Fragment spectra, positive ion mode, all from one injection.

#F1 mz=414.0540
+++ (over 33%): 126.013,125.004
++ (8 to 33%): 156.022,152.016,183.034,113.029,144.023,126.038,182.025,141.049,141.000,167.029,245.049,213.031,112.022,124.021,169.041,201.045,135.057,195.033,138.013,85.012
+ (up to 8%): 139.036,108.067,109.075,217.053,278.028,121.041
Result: Fragment formulas: 156.022 C5H6N3OS+, 126.013 C4H4N3S+. Ion formula probably C14H16N5O6S2+. (p = 0.69). Retention 1.1 min.

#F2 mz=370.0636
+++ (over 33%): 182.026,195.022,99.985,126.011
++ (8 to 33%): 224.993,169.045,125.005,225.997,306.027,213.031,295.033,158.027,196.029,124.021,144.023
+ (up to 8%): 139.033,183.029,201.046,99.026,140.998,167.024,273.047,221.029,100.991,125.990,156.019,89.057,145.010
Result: Precursor loses C2H5NO2 to 295.033. Peaks explained: 195.022 C8H7N2O2S+, 99.985 C3H2NOS+. Ion formula probably C13H16N5O4S2+. (p = 0.70). Retention 2.8 min.

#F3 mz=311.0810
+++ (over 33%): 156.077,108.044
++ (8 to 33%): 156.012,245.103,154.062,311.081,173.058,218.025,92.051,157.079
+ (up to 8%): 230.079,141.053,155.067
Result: [M+H]+ of C12H14N4O4S, probably Sulfadimethoxine, COc1cc(NS(=O)(=O)c2ccc(N)cc2)nc(OC)n1. Class: Benzene and substituted derivatives. (p = 0.78). Retention 3.8 min.
Chance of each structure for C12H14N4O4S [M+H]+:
  Sulfadimethoxine, COc1cc(NS(=O)(=O)c2ccc(N)cc2)nc(OC)n1 78%
  sulphamoprine, COc1cc(OC)nc(NS(=O)(=O)c2ccc(N)cc2)n1 9%
  Sulfadoxine, COc1ncnc(NS(=O)(=O)c2ccc(N)cc2)c1OC 5%
  none of these 8%

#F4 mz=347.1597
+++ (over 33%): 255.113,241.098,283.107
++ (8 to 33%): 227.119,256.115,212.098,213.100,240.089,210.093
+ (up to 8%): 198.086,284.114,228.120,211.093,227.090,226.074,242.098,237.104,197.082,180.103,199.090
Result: Ion formula probably C18H23N2O5+. (p = 0.55). Retention 4.5 min.

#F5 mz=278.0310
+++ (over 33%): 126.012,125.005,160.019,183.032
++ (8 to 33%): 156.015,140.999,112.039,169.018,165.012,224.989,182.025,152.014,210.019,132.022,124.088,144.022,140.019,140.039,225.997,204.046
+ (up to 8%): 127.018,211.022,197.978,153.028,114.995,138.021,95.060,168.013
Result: By mass alone: 112.039 C5H6NO2+. Formula candidates: C10H13FNO3S2+ (score 0.10, explains 88%). Retention 2.7 min.

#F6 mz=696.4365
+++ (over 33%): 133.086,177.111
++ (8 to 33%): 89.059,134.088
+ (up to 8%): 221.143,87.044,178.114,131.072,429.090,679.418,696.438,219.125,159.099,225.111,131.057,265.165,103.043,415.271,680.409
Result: [M+NH4]+ of C30H62O16, probably HO-PEG15-OH, OCCOCCOCCOCCOCCOCCOCCOCCOCCOCCOCCOCCOCCOCCOCCO. Class: Organooxygen compounds. A better scan would help confirm this. (p = 0.79). Retention 3.6 min.
Chance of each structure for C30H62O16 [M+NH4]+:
  HO-PEG15-OH, OCCOCCOCCOCCOCCOCCOCCOCCOCCOCCOCCOCCOCCOCCOCCO 79%
  none of these 21%

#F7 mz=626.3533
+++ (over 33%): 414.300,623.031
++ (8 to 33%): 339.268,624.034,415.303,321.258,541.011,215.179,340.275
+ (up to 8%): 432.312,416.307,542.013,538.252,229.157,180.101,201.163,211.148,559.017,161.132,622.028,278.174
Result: Ion C32H52NO11+, likely [M+H]+ of C32H51NO11; structure open. Retention 4.9 min.

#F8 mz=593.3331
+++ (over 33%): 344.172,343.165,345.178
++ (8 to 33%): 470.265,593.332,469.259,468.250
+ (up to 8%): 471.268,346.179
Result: Ion C33H45N4O6+, likely [M+H]+ of C33H44N4O6; structure open. (p = 0.88). Retention 4.2 min.
Chance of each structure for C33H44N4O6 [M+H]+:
  CCC1=C(C)C(=O)NC1CC1=NC(=Cc2[nH]c(CC3NC(=O)C(CC)C3C)c(C)c2CCC(=O)O)C(CCC(=O)O)=C1C (in silico) 12%
  CCC=C(C)C(Cc1[nH]c(C=C2N=C(CC3NC(=O)C(C)=C3CC)C(C)=C2CCC(=O)O)c(CCC(=O)O)c1C)NC=O 4%
  none of these 84%

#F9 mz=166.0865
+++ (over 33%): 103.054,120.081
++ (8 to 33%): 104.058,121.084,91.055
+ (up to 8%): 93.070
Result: Precursor loses CH2O2 to 120.081. Tentatively Phenylalanine, NC(Cc1ccccc1)C(=O)O (C9H11NO2, [M+H]+). (p = 0.68). Retention 0.5 min.
Chance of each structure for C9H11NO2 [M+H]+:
  Phenylalanine, NC(Cc1ccccc1)C(=O)O 68%
  none of these 32%

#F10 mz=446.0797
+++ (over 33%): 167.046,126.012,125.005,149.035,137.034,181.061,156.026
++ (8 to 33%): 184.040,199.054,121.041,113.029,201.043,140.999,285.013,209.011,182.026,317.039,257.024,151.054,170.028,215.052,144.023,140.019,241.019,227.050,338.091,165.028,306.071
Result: Precursor loses C5H7NO3 to 317.039. Ion C15H20N5O7S2+, likely [M+H]+ of C15H19N5O7S2; structure open. (p = 0.87). Retention 2.3 min.

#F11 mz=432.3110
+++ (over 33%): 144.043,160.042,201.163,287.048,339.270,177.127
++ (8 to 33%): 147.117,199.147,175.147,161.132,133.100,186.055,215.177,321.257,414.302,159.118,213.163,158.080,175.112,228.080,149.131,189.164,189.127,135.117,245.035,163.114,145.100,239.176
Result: Precursor loses H2O to 414.302. [M+H-H2O]+ of C26H43NO5; probably Glycoursodeoxycholic acid, CC(CCC(=O)NCC(=O)O)C1CCC2C3C(O)CC4CC(O)CCC4(C)C3CCC12C or a near isomer. Retention 4.8 min.

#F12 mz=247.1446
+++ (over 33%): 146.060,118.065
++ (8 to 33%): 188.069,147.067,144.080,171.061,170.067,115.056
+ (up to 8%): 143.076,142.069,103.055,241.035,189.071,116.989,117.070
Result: Ion formula probably C14H19N2O2+. The call may need more than this one scan. (p = 0.76). Retention 1.3 min.

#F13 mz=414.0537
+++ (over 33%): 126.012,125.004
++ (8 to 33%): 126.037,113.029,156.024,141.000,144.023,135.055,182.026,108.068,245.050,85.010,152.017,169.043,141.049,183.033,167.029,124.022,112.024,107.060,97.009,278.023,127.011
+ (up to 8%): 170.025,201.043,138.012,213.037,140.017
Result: Ion formula probably C14H16N5O6S2+. (p = 0.69). Retention 1.1 min.

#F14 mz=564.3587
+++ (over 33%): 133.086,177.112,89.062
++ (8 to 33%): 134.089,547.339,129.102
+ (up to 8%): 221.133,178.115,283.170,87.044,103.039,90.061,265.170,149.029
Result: [M+NH4]+ of C24H50O13, probably dodecaethylene glycol, OCCOCCOCCOCCOCCOCCOCCOCCOCCOCCOCCOCCO. A better scan would help confirm this. (p = 0.75). Retention 3.3 min.
Chance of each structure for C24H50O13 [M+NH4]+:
  dodecaethylene glycol, OCCOCCOCCOCCOCCOCCOCCOCCOCCOCCOCCOCCO 75%
  COC(COCCOCCOCCOCCOCCOCCOCCOCCOCCOCCO)OC 8%
  OCCOCCOCCOCCOCCOCCCCOCCOCCOCCOCCOCCOO 4%
  none of these 13%

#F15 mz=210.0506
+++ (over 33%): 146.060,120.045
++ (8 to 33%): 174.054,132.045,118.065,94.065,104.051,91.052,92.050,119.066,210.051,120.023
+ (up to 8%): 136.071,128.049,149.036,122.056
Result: By mass alone: 128.049 C9H6N+. Retention 0.5 min.

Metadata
Sample origin: Homo sapiens
Acquired on: maXis
Sample metadata: material: plasma
Data set: S aureus infection biomarkers
Tags: GNPS, Metabolomics, plasma, human
